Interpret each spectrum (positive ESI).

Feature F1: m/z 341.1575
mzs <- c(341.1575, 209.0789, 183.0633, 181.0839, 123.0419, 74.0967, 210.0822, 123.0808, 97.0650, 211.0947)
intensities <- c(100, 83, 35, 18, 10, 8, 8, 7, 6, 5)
Likely formula C15H26O7 ([M+Na]+, ion C15H26NaO7+). Confidence 0.80. tR 2.9 min.
Fragment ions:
341.1575: C15H26NaO7+ (precursor)
211.0947: C9H16NaO4+
209.0789: C9H14NaO4+
183.0633: C7H12NaO4+
181.0839: C8H14NaO3+
123.0419: C5H8NaO2+
97.0650: C6H9O+

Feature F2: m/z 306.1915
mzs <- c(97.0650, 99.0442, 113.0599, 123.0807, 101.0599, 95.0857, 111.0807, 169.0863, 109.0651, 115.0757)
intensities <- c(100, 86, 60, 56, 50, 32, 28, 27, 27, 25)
Likely formula C14H24O6 ([M+NH4]+, ion C14H28NO6+). Confidence 0.82. tR 2.9 min.
Fragment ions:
115.0757: C6H11O2+
113.0599: C6H9O2+
111.0807: C7H11O+
109.0651: C7H9O+
101.0599: C5H9O2+
99.0442: C5H7O2+
97.0650: C6H9O+
95.0857: C7H11+

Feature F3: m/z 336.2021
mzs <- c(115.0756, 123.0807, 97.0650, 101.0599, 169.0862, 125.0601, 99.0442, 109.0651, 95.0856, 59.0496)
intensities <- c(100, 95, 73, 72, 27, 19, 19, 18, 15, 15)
Likely formula C15H26O7 ([M+NH4]+, ion C15H30NO7+). Confidence 0.88. tR 2.9 min.
Fragment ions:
169.0862: C9H13O3+
125.0601: C7H9O2+
115.0756: C6H11O2+
109.0651: C7H9O+
101.0599: C5H9O2+
99.0442: C5H7O2+
97.0650: C6H9O+
95.0856: C7H11+
59.0496: C3H7O+

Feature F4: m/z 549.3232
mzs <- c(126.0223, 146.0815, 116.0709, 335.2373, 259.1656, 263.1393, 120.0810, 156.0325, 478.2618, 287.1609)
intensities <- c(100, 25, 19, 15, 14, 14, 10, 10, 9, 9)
Best ion formula, uncertain: C26H49N2O8S+. A better scan would help confirm this. Confidence 0.61. tR 2.9 min.
Fragment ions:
478.2618: C26H40NO5S+ loss of H9NO3
287.1609: C13H23N2O5+
263.1393: C14H19N2O3+
259.1656: C12H23N2O4+
156.0325: C3H10NO4S+
146.0815: C6H12NO3+
126.0223: C2H8NO3S+
120.0810: C8H10N+
116.0709: C5H10NO2+

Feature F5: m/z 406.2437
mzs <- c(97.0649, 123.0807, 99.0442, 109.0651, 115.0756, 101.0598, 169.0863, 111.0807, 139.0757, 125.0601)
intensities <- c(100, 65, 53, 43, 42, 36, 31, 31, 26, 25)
Likely formula C19H32O8 ([M+NH4]+, ion C19H36NO8+). Confidence 0.89. tR 3.0 min.
Fragment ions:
169.0863: C9H13O3+
139.0757: C8H11O2+
125.0601: C7H9O2+
115.0756: C6H11O2+
111.0807: C7H11O+
109.0651: C7H9O+
101.0598: C5H9O2+
99.0442: C5H7O2+
97.0649: C6H9O+

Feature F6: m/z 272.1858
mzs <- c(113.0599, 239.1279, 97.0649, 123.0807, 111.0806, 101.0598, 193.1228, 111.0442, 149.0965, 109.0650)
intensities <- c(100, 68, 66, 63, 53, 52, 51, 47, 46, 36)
Best ion formula, uncertain: C14H26NO4+. This ion alone may not settle the call. Confidence 0.88. tR 3.1 min.
Fragment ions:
193.1228: C12H17O2+ loss of C2H9NO2
149.0965: C10H13O+
113.0599: C6H9O2+
111.0806: C7H11O+
111.0442: C6H7O2+
109.0650: C7H9O+
101.0598: C5H9O2+
97.0649: C6H9O+

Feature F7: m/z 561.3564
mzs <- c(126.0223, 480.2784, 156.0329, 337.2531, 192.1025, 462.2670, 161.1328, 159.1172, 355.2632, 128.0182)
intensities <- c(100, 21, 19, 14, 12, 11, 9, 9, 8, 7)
Likely formula C28H49NO7S ([M+NH4]+, ion C28H53N2O7S+). A better scan would help confirm this. Confidence 0.81. tR 3.3 min.
Fragment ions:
480.2784: C26H42NO5S+ loss of C2H11NO2
462.2670: C26H40NO4S+ loss of C2H13NO3
337.2531: C16H37N2O3S+
192.1025: C11H14NO2+
161.1328: C12H17+
159.1172: C12H15+
156.0329: C3H10NO4S+
128.0182: CH6NO6+
126.0223: C2H8NO3S+
Structure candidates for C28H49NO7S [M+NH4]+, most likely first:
0.15 CCC1C(O)C2C3CCC(C(C)CCC(=O)NCCS(=O)(=O)O)C3(C)CC(O)C2C2(C)CCC(O)CC12
0.04 CCOC1CC2CC(O)CCC2(C)C2CC(O)C3(C)C(C(C)CCC(=O)NCCS(=O)(=O)O)CCC3C12 (in silico)
0.04 CCOC1CCC2(C)C(C1)CC(O)C1C2CC(O)C2(C)C(C(C)CCC(=O)NCCS(=O)(=O)O)CCC12 (in silico)
0.77 something else

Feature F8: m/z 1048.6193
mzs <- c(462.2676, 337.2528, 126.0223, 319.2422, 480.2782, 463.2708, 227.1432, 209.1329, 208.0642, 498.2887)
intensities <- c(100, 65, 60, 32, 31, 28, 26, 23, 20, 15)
Tentatively taurohyocholic acid, CC(CCC(=O)NCCS(=O)(=O)O)C1CCC2C3C(O)C(O)C4CC(O)CCC4(C)C3CCC12C or a related isomer (C26H45NO7S, [2M+NH4]+). Class: Steroids and steroid derivatives. This ion alone may not settle the call. Confidence 0.65. tR 3.5 min.
Fragment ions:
480.2782: C26H42NO5S+
227.1432: C16H19O+
208.0642: C7H14NO4S+
126.0223: C2H8NO3S+

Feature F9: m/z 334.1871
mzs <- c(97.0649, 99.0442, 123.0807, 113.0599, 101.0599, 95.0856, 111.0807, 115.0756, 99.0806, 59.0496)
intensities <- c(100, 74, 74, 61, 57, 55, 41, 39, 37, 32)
Likely formula C15H24O7 ([M+NH4]+, ion C15H28NO7+). Confidence 0.89. tR 3.6 min.
Fragment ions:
115.0756: C6H11O2+
113.0599: C6H9O2+
111.0807: C7H11O+
101.0599: C5H9O2+
99.0806: C6H11O+
99.0442: C5H7O2+
97.0649: C6H9O+
95.0856: C7H11+
59.0496: C3H7O+

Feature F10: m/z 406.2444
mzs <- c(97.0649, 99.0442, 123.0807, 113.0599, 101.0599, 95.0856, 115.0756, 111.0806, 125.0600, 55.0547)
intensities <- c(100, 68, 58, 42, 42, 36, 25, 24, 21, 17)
Likely formula C19H32O8 ([M+NH4]+, ion C19H36NO8+). Confidence 0.90. tR 3.6 min.
Fragment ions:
125.0600: C7H9O2+
115.0756: C6H11O2+
113.0599: C6H9O2+
111.0806: C7H11O+
101.0599: C5H9O2+
99.0442: C5H7O2+
97.0649: C6H9O+
95.0856: C7H11+
55.0547: C4H7+

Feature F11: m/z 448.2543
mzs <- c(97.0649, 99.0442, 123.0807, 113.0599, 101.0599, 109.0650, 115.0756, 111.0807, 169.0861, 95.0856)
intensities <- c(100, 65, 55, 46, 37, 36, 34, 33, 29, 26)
Likely formula C21H34O9 ([M+NH4]+, ion C21H38NO9+). A better scan would help confirm this. Confidence 0.82. tR 3.7 min.
Fragment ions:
169.0861: C9H13O3+
115.0756: C6H11O2+
113.0599: C6H9O2+
111.0807: C7H11O+
109.0650: C7H9O+
101.0599: C5H9O2+
99.0442: C5H7O2+
97.0649: C6H9O+
95.0856: C7H11+

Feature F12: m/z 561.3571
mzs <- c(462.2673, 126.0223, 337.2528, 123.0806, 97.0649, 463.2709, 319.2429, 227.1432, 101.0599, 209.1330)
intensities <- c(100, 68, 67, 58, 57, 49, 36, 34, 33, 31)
Best ion formula, uncertain: C28H53N2O7S+. A better scan would help confirm this. Confidence 0.73. tR 3.7 min.
Fragment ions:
462.2673: C26H40NO4S+ loss of C2H13NO3
337.2528: C16H37N2O3S+
319.2429: C16H35N2O2S+
227.1432: C16H19O+
126.0223: C2H8NO3S+
101.0599: C5H9O2+
97.0649: C6H9O+

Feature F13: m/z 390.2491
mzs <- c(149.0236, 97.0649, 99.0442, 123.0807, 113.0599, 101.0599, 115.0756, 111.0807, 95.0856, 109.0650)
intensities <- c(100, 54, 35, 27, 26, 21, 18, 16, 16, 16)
Best ion formula, uncertain: C19H36NO7+. A better scan would help confirm this. Confidence 0.80. tR 3.8 min.
Fragment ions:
149.0236: C8H5O3+
115.0756: C6H11O2+
113.0599: C6H9O2+
111.0807: C7H11O+
109.0650: C7H9O+
101.0599: C5H9O2+
99.0442: C5H7O2+
97.0649: C6H9O+
95.0856: C7H11+

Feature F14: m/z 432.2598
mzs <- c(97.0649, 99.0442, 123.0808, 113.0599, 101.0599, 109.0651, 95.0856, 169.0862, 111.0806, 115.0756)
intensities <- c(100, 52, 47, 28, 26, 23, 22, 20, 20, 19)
Likely formula C21H34O8 ([M+NH4]+, ion C21H38NO8+). Confidence 0.80. tR 3.8 min.
Fragment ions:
169.0862: C9H13O3+
115.0756: C6H11O2+
113.0599: C6H9O2+
111.0806: C7H11O+
109.0651: C7H9O+
101.0599: C5H9O2+
99.0442: C5H7O2+
97.0649: C6H9O+
95.0856: C7H11+

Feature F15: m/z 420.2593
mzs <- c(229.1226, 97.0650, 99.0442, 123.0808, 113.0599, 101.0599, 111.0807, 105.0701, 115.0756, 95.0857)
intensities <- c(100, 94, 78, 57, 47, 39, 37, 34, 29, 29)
Likely formula C20H34O8 ([M+NH4]+, ion C20H38NO8+). Confidence 0.82. tR 3.9 min.
Fragment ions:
229.1226: C15H17O2+
115.0756: C6H11O2+
113.0599: C6H9O2+
111.0807: C7H11O+
105.0701: C8H9+
101.0599: C5H9O2+
99.0442: C5H7O2+
97.0650: C6H9O+
95.0857: C7H11+

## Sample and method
Source: Mus musculus
Instrument: Q Exactive
Material: feces
Treatment: mono-colonized with Bacteroides massiliensis
Data set: Mono-Colonized GF Reporter Mice
